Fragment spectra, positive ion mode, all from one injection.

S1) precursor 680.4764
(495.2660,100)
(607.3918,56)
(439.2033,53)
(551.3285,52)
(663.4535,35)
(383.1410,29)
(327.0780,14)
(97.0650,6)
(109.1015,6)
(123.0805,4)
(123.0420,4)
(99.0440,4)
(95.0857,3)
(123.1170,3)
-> [M+NH4]+ of C42H63O4P, probably Tris(2,4-di-tert-butylphenyl)phosphate, CC(C)(C)c1ccc(OP(=O)(Oc2ccc(C(C)(C)C)cc2C(C)(C)C)Oc2ccc(C(C)(C)C)cc2C(C)(C)C)c(C(C)(C)C)c1. Class: Organic phosphoric acids and derivatives. Estimated probability 0.82. Elutes at 444 s.
Peaks:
663.4535 C42H64O4P+ loss of NH3
607.3918 C38H56O4P+ loss of C4H11N
551.3285 C34H48O4P+ loss of C8H19N
495.2660 C30H40O4P+ loss of C12H27N
439.2033 C26H32O4P+
383.1410 C22H24O4P+
327.0780 C18H16O4P+
109.1015 C8H13+
97.0650 C6H9O+
Chance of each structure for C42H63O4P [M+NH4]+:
82% Tris(2,4-di-tert-butylphenyl)phosphate, CC(C)(C)c1ccc(OP(=O)(Oc2ccc(C(C)(C)C)cc2C(C)(C)C)Oc2ccc(C(C)(C)C)cc2C(C)(C)C)c(C(C)(C)C)c1
18% something else

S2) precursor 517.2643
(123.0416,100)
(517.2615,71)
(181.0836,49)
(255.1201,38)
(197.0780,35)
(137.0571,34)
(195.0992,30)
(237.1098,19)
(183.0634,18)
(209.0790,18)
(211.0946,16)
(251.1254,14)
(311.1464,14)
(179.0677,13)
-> Tentative composition C23H42NaO11+. This ion alone may not settle the call. Estimated probability 0.58. Elutes at 444 s.
Peaks:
517.2615 precursor
311.1464 C14H24NaO6+
255.1201 C11H20NaO5+
251.1254 C12H20NaO4+
237.1098 C11H18NaO4+
211.0946 C9H16NaO4+
209.0790 C9H14NaO4+
197.0780 C8H14NaO4+
195.0992 C9H16NaO3+
183.0634 C7H12NaO4+
181.0836 C8H14NaO3+
179.0677 C8H12NaO3+
137.0571 C6H10NaO2+
123.0416 C5H8NaO2+

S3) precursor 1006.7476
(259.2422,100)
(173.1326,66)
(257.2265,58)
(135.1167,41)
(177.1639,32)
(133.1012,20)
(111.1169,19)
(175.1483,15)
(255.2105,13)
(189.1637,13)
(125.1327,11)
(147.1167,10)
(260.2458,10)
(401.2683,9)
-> Small ions: 173.1326 C13H17+, 147.1167 C11H15+, 135.1167 C10H15+, 133.1012 C10H13+, 125.1327 C9H17+, 111.1169 C8H15+. Elutes at 444 s.

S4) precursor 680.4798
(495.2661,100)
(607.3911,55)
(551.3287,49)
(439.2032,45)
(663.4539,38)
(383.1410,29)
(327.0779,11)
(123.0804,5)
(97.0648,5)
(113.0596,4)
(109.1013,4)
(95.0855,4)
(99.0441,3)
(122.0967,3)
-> [M+NH4]+ of C42H63O4P, probably Tris(2,4-di-tert-butylphenyl)phosphate, CC(C)(C)c1ccc(OP(=O)(Oc2ccc(C(C)(C)C)cc2C(C)(C)C)Oc2ccc(C(C)(C)C)cc2C(C)(C)C)c(C(C)(C)C)c1. Class: Organic phosphoric acids and derivatives. Estimated probability 0.82. Elutes at 444 s.
Peaks:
663.4539 C42H64O4P+ loss of NH3
607.3911 C38H56O4P+ loss of C4H11N
551.3287 C34H48O4P+ loss of C8H19N
495.2661 C30H40O4P+ loss of C12H27N
439.2032 C26H32O4P+
383.1410 C22H24O4P+
327.0779 C18H16O4P+
109.1013 C8H13+
97.0648 C6H9O+
Chance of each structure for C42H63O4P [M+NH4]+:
82% Tris(2,4-di-tert-butylphenyl)phosphate, CC(C)(C)c1ccc(OP(=O)(Oc2ccc(C(C)(C)C)cc2C(C)(C)C)Oc2ccc(C(C)(C)C)cc2C(C)(C)C)c(C(C)(C)C)c1
18% something else

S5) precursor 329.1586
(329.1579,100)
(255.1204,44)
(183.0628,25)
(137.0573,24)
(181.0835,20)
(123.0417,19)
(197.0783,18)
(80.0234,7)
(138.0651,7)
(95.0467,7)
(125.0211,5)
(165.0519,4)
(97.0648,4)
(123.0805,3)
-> Ion C14H26NaO7+, likely [M+Na]+ of C14H26O7; structure open. Estimated probability 0.82. Elutes at 445 s.
Peaks:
329.1579 precursor
255.1204 C11H20NaO5+ loss of C3H6O2
197.0783 C8H14NaO4+ loss of C6H12O3
183.0628 C7H12NaO4+ loss of C7H14O3
181.0835 C8H14NaO3+ loss of C6H12O4
165.0519 C7H10NaO3+ loss of C7H16O4
137.0573 C6H10NaO2+ loss of C8H16O5
125.0211 C4H6NaO3+
123.0417 C5H8NaO2+
97.0648 C6H9O+
95.0467 C4H8NaO+

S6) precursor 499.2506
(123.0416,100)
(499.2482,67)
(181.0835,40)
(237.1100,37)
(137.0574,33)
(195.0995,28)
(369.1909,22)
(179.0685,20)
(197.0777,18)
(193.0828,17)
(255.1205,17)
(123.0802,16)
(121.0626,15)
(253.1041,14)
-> Not annotated. Elutes at 445 s.

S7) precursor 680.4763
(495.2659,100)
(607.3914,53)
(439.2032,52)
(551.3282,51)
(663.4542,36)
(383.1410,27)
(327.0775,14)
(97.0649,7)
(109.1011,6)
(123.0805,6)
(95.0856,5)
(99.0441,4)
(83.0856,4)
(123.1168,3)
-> [M+NH4]+ of C42H63O4P, probably Tris(2,4-di-tert-butylphenyl)phosphate, CC(C)(C)c1ccc(OP(=O)(Oc2ccc(C(C)(C)C)cc2C(C)(C)C)Oc2ccc(C(C)(C)C)cc2C(C)(C)C)c(C(C)(C)C)c1. Class: Organic phosphoric acids and derivatives. Estimated probability 0.82. Elutes at 445 s.
Peaks:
663.4542 C42H64O4P+ loss of NH3
607.3914 C38H56O4P+ loss of C4H11N
551.3282 C34H48O4P+ loss of C8H19N
495.2659 C30H40O4P+ loss of C12H27N
439.2032 C26H32O4P+
383.1410 C22H24O4P+
327.0775 C18H16O4P+
109.1011 C8H13+
97.0649 C6H9O+
95.0856 C7H11+
Chance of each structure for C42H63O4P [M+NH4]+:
82% Tris(2,4-di-tert-butylphenyl)phosphate, CC(C)(C)c1ccc(OP(=O)(Oc2ccc(C(C)(C)C)cc2C(C)(C)C)Oc2ccc(C(C)(C)C)cc2C(C)(C)C)c(C(C)(C)C)c1
18% something else

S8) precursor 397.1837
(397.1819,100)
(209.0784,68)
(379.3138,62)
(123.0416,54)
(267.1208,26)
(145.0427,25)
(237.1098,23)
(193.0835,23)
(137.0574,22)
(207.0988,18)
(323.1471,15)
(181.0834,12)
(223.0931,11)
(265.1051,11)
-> Ion C18H30NaO8+, likely [M+Na]+ of C18H30O8; structure open. Estimated probability 0.88. Elutes at 445 s.
Peaks:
397.1819 precursor
323.1471 C15H24NaO6+ loss of C3H6O2
267.1208 C12H20NaO5+ loss of C6H10O3
265.1051 C12H18NaO5+ loss of C6H12O3
237.1098 C11H18NaO4+ loss of C7H12O4
209.0784 C9H14NaO4+ loss of C9H16O4
207.0988 C10H16NaO3+ loss of C8H14O5
193.0835 C9H14NaO3+
181.0834 C8H14NaO3+
137.0574 C6H10NaO2+
123.0416 C5H8NaO2+

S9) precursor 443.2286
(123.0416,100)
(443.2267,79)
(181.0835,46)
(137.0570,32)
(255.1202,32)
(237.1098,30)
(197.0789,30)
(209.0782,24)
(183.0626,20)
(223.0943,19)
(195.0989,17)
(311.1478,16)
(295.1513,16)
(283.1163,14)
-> Not annotated. Elutes at 446 s.

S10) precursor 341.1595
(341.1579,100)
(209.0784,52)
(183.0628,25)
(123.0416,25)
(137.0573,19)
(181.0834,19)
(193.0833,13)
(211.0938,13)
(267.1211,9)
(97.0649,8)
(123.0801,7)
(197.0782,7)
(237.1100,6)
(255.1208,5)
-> Small ions: 97.0649 C6H9O+. Elutes at 446 s.

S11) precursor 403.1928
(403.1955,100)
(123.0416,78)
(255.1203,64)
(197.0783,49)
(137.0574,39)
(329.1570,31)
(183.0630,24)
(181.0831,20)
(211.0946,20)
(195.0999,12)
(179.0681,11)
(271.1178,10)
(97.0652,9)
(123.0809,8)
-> Tentative composition C17H32NaO9+. Estimated probability 0.64. Elutes at 446 s.
Peaks:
403.1955 precursor
329.1570 C14H26NaO7+ loss of C3H6O2
255.1203 C11H20NaO5+ loss of C6H12O4
211.0946 C9H16NaO4+ loss of C8H16O5
197.0783 C8H14NaO4+
195.0999 C9H16NaO3+
183.0630 C7H12NaO4+
181.0831 C8H14NaO3+
179.0681 C8H12NaO3+
137.0574 C6H10NaO2+
123.0416 C5H8NaO2+
97.0652 C6H9O+

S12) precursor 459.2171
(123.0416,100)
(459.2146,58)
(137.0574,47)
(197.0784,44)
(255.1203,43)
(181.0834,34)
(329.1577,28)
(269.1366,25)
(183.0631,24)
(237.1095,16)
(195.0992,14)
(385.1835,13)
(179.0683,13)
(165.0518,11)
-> Reads as magnesium adduct ion (MgC16H38N3O8Cl+). Estimated probability 0.57. Elutes at 447 s.

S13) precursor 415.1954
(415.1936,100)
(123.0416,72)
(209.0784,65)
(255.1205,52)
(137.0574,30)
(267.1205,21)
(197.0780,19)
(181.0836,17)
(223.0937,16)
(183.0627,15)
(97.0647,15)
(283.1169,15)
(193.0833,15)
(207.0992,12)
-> Tentative composition C18H32NaO9+. This ion alone may not settle the call. Estimated probability 0.71. Elutes at 447 s.
Peaks:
415.1936 precursor
267.1205 C12H20NaO5+ loss of C6H12O4
255.1205 C11H20NaO5+ loss of C7H12O4
223.0937 C10H16NaO4+ loss of C8H16O5
209.0784 C9H14NaO4+
207.0992 C10H16NaO3+
197.0780 C8H14NaO4+
193.0833 C9H14NaO3+
183.0627 C7H12NaO4+
181.0836 C8H14NaO3+
137.0574 C6H10NaO2+
123.0416 C5H8NaO2+
97.0647 C6H9O+

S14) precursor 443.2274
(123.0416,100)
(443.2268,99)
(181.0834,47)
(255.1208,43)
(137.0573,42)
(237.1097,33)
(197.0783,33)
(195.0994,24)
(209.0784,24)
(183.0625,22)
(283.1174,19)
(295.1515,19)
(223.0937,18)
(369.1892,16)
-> Ion C20H36NaO9+, likely [M+Na]+ of C20H36O9; structure open. Estimated probability 0.73. Elutes at 448 s.
Peaks:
443.2268 precursor
369.1892 C17H30NaO7+ loss of C3H6O2
295.1515 C14H24NaO5+ loss of C6H12O4
255.1208 C11H20NaO5+ loss of C9H16O4
237.1097 C11H18NaO4+
223.0937 C10H16NaO4+
209.0784 C9H14NaO4+
197.0783 C8H14NaO4+
195.0994 C9H16NaO3+
183.0625 C7H12NaO4+
181.0834 C8H14NaO3+
137.0573 C6H10NaO2+
123.0416 C5H8NaO2+

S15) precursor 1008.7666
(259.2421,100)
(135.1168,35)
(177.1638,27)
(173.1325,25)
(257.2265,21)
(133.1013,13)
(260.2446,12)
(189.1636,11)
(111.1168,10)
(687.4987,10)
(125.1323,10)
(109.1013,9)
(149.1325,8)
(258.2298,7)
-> Small ions: 173.1325 C13H17+, 149.1325 C11H17+, 135.1168 C10H15+, 133.1013 C10H13+, 125.1323 C9H17+, 111.1168 C8H15+, 109.1013 C8H13+. Elutes at 448 s.

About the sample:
MS platform: Q Exactive
Study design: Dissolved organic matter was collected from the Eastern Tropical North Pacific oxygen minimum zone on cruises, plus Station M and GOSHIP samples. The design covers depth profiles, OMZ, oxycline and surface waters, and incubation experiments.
Run type: blank
Method: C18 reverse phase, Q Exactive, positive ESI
Dataset: Lab ETNP 2017 and 2018
Accession: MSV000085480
